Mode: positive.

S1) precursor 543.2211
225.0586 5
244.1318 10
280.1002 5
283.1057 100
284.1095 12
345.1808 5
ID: The ion is C28H32N4NaO6+. This scan alone may not settle the call. Estimated probability 0.96. It comes off at 68 s.
Peaks: 225.0586 = C6H10N4NaO4+

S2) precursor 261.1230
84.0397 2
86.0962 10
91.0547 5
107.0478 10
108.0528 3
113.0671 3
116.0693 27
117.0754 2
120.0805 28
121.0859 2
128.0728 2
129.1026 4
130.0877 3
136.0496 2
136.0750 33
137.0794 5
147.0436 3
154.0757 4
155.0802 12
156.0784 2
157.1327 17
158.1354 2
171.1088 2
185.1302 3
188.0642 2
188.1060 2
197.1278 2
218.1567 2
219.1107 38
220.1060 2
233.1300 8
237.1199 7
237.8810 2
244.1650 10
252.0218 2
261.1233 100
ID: Likely cyclo(tyrosyl-prolyl), O=C1NC(Cc2ccc(O)cc2)C(=O)N2CCCC12 or a close isomer (C14H16N2O3, [M+H]+). Likely class: Carboxylic acids and derivatives. Estimated probability 0.83. It comes off at 82 s.
Ranked candidates for C14H16N2O3 [M+H]+: cyclo(tyrosyl-prolyl), O=C1NC(Cc2ccc(O)cc2)C(=O)N2CCCC12, p=83%; O=C1NC2CCCN(C2=O)C1Cc1ccc(O)cc1, p=7%; none of these, p=10%
Peaks: 261.1233 = C14H17N2O3+ precursor; 219.1107 = C12H15N2O2+ (C2H2O lost); 188.1060 = C12H14NO+ (C2H3NO2 lost); 155.0802 = C7H11N2O2+ (C7H6O lost); 147.0436 = C9H7O2+ (C5H10N2O lost); 136.0750 = C8H10NO+ (C6H7NO2 lost); 129.1026 = C6H13N2O+ (C8H4O2 lost); 120.0805 = C8H10N+ (C6H7NO3 lost); 116.0693 = C5H10NO2+ (C9H7NO lost); 107.0478 = C7H7O+ (C7H10N2O2 lost); 91.0547 = C7H7+ (C7H10N2O3 lost); 86.0962 = C5H12N+ (C9H5NO3 lost)

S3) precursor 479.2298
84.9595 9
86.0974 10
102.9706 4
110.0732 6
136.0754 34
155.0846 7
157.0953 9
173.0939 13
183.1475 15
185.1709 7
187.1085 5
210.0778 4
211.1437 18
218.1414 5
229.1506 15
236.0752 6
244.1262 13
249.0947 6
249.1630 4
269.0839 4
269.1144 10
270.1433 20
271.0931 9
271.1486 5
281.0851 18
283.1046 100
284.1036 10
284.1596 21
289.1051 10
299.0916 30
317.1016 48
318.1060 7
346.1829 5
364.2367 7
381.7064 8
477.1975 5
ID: Small ions: 155.0846 C12H11+, 86.0974 C5H12N+. It comes off at 80 s.

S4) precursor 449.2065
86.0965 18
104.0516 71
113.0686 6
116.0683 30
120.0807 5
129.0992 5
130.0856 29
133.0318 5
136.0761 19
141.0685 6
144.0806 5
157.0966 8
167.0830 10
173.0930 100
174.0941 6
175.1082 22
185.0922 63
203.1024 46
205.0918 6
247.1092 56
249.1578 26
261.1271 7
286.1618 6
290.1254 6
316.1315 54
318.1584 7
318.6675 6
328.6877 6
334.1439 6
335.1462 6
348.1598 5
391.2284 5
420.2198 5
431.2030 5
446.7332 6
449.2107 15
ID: Likely CSCCC(NC(=O)C(NC(=O)C(N)C(C)O)C(C)O)C(=O)N1CCCC1C(=O)O or a close isomer (C18H32N4O7S, [M+H]+). Likely class: Carboxylic acids and derivatives. Estimated probability 0.74. It comes off at 68 s.
Ranked candidates for C18H32N4O7S [M+H]+: CSCCC(NC(=O)C(NC(=O)C(N)C(C)O)C(C)O)C(=O)N1CCCC1C(=O)O, p=74%; none of these, p=26%
Peaks: 348.1598 = C14H26N3O5S+ (C4H7NO2 lost); 316.1315 = C13H22N3O4S+ (C5H11NO3 lost); 261.1271 = C11H21N2O3S+ (C7H12N2O4 lost); 249.1578 = C14H21N2O2+; 247.1092 = C10H19N2O3S+; 205.0918 = C6H13N4O4+; 203.1024 = C8H15N2O4+; 185.0922 = C8H13N2O3+; 175.1082 = C7H15N2O3+; 173.0930 = C10H11N3+•; 157.0966 = C7H13N2O2+; 144.0806 = C10H10N+; 141.0685 = C11H9+; 136.0761 = C8H10NO+; 133.0318 = C5H9O2S+; 130.0856 = C6H12NO2+; 120.0807 = C8H10N+; 104.0516 = C4H10NS+; 86.0965 = C5H12N+

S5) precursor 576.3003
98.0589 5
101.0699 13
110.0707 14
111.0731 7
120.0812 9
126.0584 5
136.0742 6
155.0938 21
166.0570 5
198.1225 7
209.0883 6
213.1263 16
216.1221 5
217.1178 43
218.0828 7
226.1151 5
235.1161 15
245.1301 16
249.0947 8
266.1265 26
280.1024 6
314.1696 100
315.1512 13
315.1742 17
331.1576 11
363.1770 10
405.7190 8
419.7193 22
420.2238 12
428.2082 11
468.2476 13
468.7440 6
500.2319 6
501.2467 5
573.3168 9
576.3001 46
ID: Small ions: 120.0812 C8H10N+, 101.0699 C4H9N2O+. It comes off at 79 s.

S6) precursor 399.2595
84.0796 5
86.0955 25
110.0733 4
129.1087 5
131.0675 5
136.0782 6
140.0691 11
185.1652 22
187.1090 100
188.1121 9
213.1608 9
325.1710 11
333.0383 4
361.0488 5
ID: Tentative composition C19H35N4O5+. Estimated probability 0.59. It comes off at 68 s.
Peaks: 187.1090 = C11H13N3+•; 185.1652 = C10H21N2O+; 86.0955 = C5H12N+; 84.0796 = C5H10N+

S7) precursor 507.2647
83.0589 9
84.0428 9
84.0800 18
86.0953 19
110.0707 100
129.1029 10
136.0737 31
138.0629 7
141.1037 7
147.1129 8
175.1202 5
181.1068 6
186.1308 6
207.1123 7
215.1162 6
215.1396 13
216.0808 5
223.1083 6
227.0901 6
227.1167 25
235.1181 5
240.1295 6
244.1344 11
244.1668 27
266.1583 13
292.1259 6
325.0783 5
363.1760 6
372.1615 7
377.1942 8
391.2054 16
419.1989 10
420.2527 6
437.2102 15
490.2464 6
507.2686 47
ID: Small ions: 129.1029 C6H13N2O+, 86.0953 C5H12N+, 84.0800 C5H10N+. Possible markers: 86.0953 (leucine or isoleucine immonium), 84.0800 (lysine or pipecolate immonium). It comes off at 85 s.

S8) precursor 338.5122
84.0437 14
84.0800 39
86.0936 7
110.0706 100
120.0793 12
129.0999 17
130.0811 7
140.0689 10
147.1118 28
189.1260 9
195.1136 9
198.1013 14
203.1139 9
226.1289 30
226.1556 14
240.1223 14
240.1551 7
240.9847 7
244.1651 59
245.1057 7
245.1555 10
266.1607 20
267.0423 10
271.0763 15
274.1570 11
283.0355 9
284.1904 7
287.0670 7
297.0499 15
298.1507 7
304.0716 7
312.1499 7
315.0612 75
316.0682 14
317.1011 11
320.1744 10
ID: Small ions: 84.0800 C5H10N+, 84.0437 C4H6NO+. Possible markers: 84.0800 (lysine or pipecolate immonium). It comes off at 77 s.

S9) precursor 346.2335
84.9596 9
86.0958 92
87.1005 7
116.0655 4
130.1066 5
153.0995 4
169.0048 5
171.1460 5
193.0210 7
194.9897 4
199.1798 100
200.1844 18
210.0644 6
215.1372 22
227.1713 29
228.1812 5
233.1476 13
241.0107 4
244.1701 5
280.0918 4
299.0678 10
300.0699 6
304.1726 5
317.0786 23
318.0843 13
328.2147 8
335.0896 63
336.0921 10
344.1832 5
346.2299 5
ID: Tentative composition C16H32N3O5+. This scan alone may not settle the call. Estimated probability 0.67. It comes off at 72 s.
Ranked candidates for C16H31N3O5 [M+H]+: Ile-Ile-Thr, CCC(C)C(N)C(=O)NC(C(=O)NC(C(=O)O)C(C)O)C(C)CC, p=6%; CCC(C)C(N)C(=O)NC(C(=O)NC(CCO)C(=O)O)C(C)CC (in silico), p=3%; Leu-Leu-Thr, CC(C)CC(N)C(=O)NC(CC(C)C)C(=O)NC(C(=O)O)C(C)O, p=3%; none of these, p=88%
Peaks: 346.2299 = C16H32N3O5+ precursor; 233.1476 = C10H21N2O4+ (C6H11NO lost); 215.1372 = C10H19N2O3+ (C6H13NO2 lost); 199.1798 = C11H23N2O+ (C5H9NO4 lost); 86.0958 = C5H12N+

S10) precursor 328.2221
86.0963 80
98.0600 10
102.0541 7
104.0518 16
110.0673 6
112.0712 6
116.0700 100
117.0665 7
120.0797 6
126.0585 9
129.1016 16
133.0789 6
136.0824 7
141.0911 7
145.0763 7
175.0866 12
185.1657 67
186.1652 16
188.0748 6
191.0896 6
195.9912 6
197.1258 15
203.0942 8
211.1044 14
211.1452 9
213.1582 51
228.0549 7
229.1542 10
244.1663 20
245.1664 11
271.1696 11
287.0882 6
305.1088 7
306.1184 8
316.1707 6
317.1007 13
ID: [M+H]+ of C16H29N3O4; a weak lead is Ile-Val-Pro, CCC(C)C(N)C(=O)NC(C(=O)N1CCCC1C(=O)O)C(C)C or something close to it. Estimated probability 0.51. It comes off at 82 s.
Ranked candidates for C16H29N3O4 [M+H]+: Ile-Val-Pro, CCC(C)C(N)C(=O)NC(C(=O)N1CCCC1C(=O)O)C(C)C, p=5%; Leu-Val-Pro, CC(C)CC(N)C(=O)NC(C(=O)N1CCCC1C(=O)O)C(C)C, p=5%; Val-Leu-Pro, CC(C)CC(NC(=O)C(N)C(C)C)C(=O)N1CCCC1C(=O)O, p=5%; Val-Ile-Pro, CCC(C)C(NC(=O)C(N)C(C)C)C(=O)N1CCCC1C(=O)O, p=3%; none of these, p=82%
Peaks: 229.1542 = C11H21N2O3+ (C5H9NO lost); 213.1582 = C11H21N2O2+ (C5H9NO2 lost); 185.1657 = C10H21N2O+ (C6H9NO3 lost); 175.0866 = C10H11N2O+ (C6H19NO3 lost); 145.0763 = C9H9N2+ (C7H21NO4 lost); 141.0911 = C8H13O2+ (C8H17N3O2 lost); 129.1016 = C6H13N2O+ (C10H17NO3 lost); 120.0797 = C8H10N+; 117.0665 = C4H9N2O2+; 116.0700 = C5H10NO2+; 102.0541 = C4H8NO2+; 98.0600 = C5H8NO+; 86.0963 = C5H12N+

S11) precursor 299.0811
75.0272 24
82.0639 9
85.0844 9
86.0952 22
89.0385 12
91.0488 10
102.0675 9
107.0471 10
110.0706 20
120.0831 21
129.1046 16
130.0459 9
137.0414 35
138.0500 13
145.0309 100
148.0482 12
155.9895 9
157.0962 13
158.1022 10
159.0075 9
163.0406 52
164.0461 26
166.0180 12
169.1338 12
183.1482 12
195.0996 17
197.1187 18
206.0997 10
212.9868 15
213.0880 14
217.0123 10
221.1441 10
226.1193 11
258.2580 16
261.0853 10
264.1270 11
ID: Tentative composition C11H15N4O4S+. Estimated probability 0.57. It comes off at 64 s.
Ranked candidates for C11H14N4O4S [M+H]+: 5'-Methylthioinosine, CSCC1OC(n2cnc3c(=O)[nH]cnc32)C(O)C1O, p=43%; CSC1OC(Cn2cnc3c(=O)[nH]cnc32)C(O)C1O, p=10%; none of these, p=47%
Peaks: 213.0880 = C9H13N2O4+ (C2H2N2S lost); 195.0996 = C9H13N3O2+•; 166.0180 = C7H6N2OS+•; 157.0962 = C7H13N2O2+ (C4H2N2O2S lost); 145.0309 = C6H9O2S+ (C5H6N4O2 lost); 137.0414 = C8H9S+ (C3H6N4O4 lost); 110.0706 = C5H8N3+ (C6H7NO4S lost); 107.0471 = C5H5N3+•; 91.0488 = C2H7N2O2+; 89.0385 = C7H5+; 86.0952 = C5H12N+; 82.0639 = C5H8N+; 75.0272 = C3H7S+

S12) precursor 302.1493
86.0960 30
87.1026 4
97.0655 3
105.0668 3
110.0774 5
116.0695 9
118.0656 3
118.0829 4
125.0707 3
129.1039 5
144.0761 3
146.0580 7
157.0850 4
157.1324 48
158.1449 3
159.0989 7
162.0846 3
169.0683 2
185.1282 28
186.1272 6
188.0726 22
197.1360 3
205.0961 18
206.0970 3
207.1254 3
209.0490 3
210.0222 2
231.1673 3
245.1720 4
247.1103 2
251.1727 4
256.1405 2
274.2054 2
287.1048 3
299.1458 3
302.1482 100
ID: Likely formula C16H19N3O3 ([M+H]+, ion C16H20N3O3+). It comes off at 86 s.

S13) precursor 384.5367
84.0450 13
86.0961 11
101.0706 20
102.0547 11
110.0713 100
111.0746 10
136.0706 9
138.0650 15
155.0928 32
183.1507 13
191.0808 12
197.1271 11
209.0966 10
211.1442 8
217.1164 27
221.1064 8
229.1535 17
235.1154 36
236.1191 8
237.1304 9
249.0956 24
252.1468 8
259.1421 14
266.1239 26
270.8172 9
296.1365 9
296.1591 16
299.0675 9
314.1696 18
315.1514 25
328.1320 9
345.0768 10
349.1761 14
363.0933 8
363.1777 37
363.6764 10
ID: Small ions: 102.0547 C4H8NO2+, 101.0706 C4H9N2O+, 86.0961 C5H12N+, 84.0450 C4H6NO+. It comes off at 79 s.

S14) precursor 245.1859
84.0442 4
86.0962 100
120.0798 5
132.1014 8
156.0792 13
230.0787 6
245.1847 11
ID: Likely Leucylleucine, CC(C)CC(N)C(=O)NC(CC(C)C)C(=O)O or a close isomer (C12H24N2O3, [M+H]+). Likely class: Carboxylic acids and derivatives. Estimated probability 0.74. It comes off at 66 s.
Peaks: 245.1847 = C12H25N2O3+ precursor; 132.1014 = C6H14NO2+ (C6H11NO lost); 120.0798 = C8H10N+ (C4H15NO3 lost); 86.0962 = C5H12N+ (C7H13NO3 lost); 84.0442 = C4H6NO+ (C8H19NO2 lost)

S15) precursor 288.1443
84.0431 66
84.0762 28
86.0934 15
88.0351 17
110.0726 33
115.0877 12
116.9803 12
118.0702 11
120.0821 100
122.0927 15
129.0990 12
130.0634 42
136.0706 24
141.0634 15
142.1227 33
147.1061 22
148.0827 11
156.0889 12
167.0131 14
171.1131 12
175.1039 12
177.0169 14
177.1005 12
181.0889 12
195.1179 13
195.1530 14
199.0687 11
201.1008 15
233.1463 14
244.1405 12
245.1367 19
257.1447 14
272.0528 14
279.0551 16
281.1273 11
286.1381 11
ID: Neutral losses: HNCO to 245.1367. It comes off at 66 s.

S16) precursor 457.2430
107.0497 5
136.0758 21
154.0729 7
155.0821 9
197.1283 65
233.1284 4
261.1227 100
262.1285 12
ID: [M+H]+ of C24H32N4O5; a weak lead is Mabetailiamide, CC(C)C1NC(=O)C2CCCN2C(=O)C(Cc2ccc(O)cc2)NC(=O)C2CCCN2C1=O or something close to it. Likely class: Carboxylic acids and derivatives. Estimated probability 0.59. It comes off at 74 s.
Ranked candidates for C24H32N4O5 [M+H]+: Mabetailiamide, CC(C)C1NC(=O)C2CCCN2C(=O)C(Cc2ccc(O)cc2)NC(=O)C2CCCN2C1=O, p=59%; none of these, p=41%
Peaks: 261.1227 = C14H17N2O3+ (C10H16N2O2 lost); 233.1284 = C13H17N2O2+; 197.1283 = C10H17N2O2+; 155.0821 = C7H11N2O2+; 136.0758 = C8H10NO+; 107.0497 = C7H7O+

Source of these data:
Organism listed for the study: Homo sapiens
MS platform: maXis
Method: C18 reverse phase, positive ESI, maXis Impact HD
Extract: SPE, 100% methanol elution
Medium: tryptic soy broth
Material: culture supernatant
Setting: anaerobic
Strain: Peptoniphilus lacrimalis DNF00528
Title: HMP cultures full set
Keywords: bacteria, cultures, gut
